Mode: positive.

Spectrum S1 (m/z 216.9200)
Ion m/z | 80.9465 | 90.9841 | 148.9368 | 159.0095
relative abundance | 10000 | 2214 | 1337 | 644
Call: Likely inorganic or metal-containing ion. Estimated probability 0.65. RT 107 s.

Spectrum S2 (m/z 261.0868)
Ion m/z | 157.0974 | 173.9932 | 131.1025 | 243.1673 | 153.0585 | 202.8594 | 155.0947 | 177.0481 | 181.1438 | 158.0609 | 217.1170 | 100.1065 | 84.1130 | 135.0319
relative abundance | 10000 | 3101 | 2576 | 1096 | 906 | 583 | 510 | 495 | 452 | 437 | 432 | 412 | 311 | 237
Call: [M+Na]+ of C8H18N2O4S, probably 4-(2-Hydroxyethyl)-1-piperazineethanesulfonic acid, O=S(=O)(O)CCN1CCN(CCO)CC1. Class: Diazinanes. This scan alone may not settle the call. Estimated probability 0.89. RT 108 s.
Candidates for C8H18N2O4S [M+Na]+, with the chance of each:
0.89 4-(2-Hydroxyethyl)-1-piperazineethanesulfonic acid, O=S(=O)(O)CCN1CCN(CCO)CC1
0.11 none of these

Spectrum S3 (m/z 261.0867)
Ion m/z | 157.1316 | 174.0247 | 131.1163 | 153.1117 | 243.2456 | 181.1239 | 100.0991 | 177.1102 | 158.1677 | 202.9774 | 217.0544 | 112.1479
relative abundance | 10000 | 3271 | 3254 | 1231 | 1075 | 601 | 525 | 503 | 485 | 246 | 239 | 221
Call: Ion formula C8H18N2NaO4S+; adduct and structure open. RT 109 s.

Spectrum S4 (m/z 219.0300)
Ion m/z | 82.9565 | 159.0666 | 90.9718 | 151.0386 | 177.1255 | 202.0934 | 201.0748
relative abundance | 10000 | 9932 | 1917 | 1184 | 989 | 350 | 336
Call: Likely inorganic or metal-containing ion. This scan alone may not settle the call. Estimated probability 0.78. RT 109 s.

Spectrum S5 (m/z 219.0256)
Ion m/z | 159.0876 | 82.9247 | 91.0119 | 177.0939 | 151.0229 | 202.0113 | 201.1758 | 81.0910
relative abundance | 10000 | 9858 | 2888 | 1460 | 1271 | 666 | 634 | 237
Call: Likely inorganic or metal-containing ion. This scan alone may not settle the call. Estimated probability 0.77. RT 110 s.

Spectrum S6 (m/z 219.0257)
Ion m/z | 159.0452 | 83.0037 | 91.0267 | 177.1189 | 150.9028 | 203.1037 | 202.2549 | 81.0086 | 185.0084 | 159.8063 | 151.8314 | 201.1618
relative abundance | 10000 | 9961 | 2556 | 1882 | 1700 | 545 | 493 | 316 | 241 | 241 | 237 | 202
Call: Likely inorganic or metal-containing ion. This scan alone may not settle the call. Estimated probability 0.78. RT 111 s.

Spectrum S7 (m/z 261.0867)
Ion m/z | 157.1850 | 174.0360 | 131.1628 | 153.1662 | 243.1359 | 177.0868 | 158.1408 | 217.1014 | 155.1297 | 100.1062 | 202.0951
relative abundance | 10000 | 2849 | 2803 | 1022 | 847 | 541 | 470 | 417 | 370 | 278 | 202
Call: Ion formula C8H18N2NaO4S+; adduct and structure open. This scan alone may not settle the call. Much of the strong signal is not assigned to this ion. RT 111 s.

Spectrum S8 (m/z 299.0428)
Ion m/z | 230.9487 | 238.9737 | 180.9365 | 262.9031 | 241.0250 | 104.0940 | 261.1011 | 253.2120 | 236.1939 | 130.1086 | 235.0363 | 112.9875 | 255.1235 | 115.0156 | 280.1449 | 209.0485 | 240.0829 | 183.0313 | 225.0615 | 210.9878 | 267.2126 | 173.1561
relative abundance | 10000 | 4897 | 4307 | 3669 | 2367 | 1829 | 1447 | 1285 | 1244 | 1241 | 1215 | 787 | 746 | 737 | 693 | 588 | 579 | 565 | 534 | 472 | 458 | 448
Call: Ion formula probably C8H17KN2NaO4S+. Another ion of the same compound would help confirm this. Much of the strong signal is not assigned to this ion. RT 111 s.

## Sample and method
Organism or sample type: Homo sapiens
Mass spectrometer: LTQ Orbitrap Velos (Thermo Scientific)
Material: maternal plasma
Study: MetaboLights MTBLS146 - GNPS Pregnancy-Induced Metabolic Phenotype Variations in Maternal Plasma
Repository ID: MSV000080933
